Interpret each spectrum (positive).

{"title": "S1", "precMz": 494.2565, "z": "1+", "mass": [449.1987, 405.2087, 401.1986, 312.1508, 296.1405, 270.1612, 225.1030, 199.1238, 177.1028, 132.0448, 106.0655], "i": [38, 30, 40, 17, 46, 29, 5, 26, 9, 9, 100], "ion": ["C28H25N4O2+ (loss of C2H7N)", "C27H25N4+ (loss of C3H7NO2)", "C24H25N4O2+ (loss of C6H7N)", "C21H18N3+", "C17H18N3O2+", "C16H20N3O+", "C14H13N2O+", "C13H15N2+", "C10H13N2O+", "C8H6NO+", "C7H8N+"]}
Annotation: Tentative composition C30H32N5O2+. Retention time: 3.1 min.

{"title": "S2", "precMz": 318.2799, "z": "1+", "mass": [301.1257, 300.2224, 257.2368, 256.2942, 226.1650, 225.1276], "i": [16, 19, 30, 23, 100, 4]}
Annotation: Tentative composition C21H36NO+. This scan alone may not settle the call. Some main peaks are unassigned, so the spectrum may be mixed. Retention time: 3.2 min.

{"title": "S3", "precMz": 552.2621, "mass": [520.2405, 507.2033, 463.2138, 431.1879, 401.1966, 370.1557, 328.1666, 312.1502, 296.1403, 270.1609, 257.1285, 225.1026, 177.1027, 164.0711, 132.0447, 106.0654], "i": [7, 30, 84, 6, 6, 57, 18, 10, 100, 89, 9, 21, 14, 41, 19, 84], "ion": ["", "C30H27N4O4+ (loss of C2H7N)", "C29H27N4O2+ (loss of C3H7NO2)", "C28H23N4O+", "", "C23H20N3O2+", "C18H22N3O3+", "C21H18N3+", "C17H18N3O2+", "C16H20N3O+", "C15H17N2O2+", "C14H13N2O+", "C10H13N2O+", "C9H10NO2+", "C8H6NO+", "C7H8N+"]}
Annotation: Tentative composition C32H34N5O4+. Retention time: 3.2 min.

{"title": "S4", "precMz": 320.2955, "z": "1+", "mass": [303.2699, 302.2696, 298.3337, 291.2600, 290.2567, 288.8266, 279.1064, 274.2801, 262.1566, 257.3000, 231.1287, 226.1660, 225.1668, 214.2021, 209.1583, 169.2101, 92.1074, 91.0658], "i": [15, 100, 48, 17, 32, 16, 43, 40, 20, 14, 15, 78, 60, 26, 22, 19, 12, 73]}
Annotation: Tentative composition C21H38NO+. This scan alone may not settle the call. Some main peaks are unassigned, so the spectrum may be mixed. Retention time: 3.2 min.

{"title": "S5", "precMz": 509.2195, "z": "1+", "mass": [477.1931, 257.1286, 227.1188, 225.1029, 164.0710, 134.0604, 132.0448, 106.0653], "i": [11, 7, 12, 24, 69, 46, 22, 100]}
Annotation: Neutral losses: CH4O to 477.1931. Small ions: 106.0653 C7H8N+. Candidate ion formulas, none certain: C30H29N4O4+ (score 0.26, explains 85%). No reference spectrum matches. Retention time: 3.2 min.

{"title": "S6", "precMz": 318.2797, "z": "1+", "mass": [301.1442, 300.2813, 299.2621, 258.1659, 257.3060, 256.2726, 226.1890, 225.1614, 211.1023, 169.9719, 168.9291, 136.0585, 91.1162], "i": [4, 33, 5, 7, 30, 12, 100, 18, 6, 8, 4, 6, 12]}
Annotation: Tentative composition C21H36NO+. Some main peaks are unassigned, so the spectrum may be mixed. Retention time: 3.4 min.

{"title": "S7", "precMz": 256.0466, "mass": [239.2461, 238.2805, 224.2840, 193.9854], "i": [6, 17, 14, 100], "ion": ["", "", "", "C9H6OS2+•"]}
Annotation: Ion formula C11H14NO2S2+; adduct and structure open. This scan alone may not settle the call. Retention time: 3.4 min.

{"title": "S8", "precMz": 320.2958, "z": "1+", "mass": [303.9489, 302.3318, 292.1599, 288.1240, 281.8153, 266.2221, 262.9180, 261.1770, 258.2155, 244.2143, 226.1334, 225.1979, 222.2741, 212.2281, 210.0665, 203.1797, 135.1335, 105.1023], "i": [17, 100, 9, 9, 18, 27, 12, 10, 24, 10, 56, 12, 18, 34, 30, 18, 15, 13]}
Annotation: Tentative composition C21H38NO+. This scan alone may not settle the call. Some main peaks are unassigned, so the spectrum may be mixed. Retention time: 3.6 min.

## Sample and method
Species: Homo sapiens
MS platform: LTQ Orbitrap Velos
Run details: treatment: viral protein orf9b plasmid; time: 48 h; strain: HEK293T; material: cells
Data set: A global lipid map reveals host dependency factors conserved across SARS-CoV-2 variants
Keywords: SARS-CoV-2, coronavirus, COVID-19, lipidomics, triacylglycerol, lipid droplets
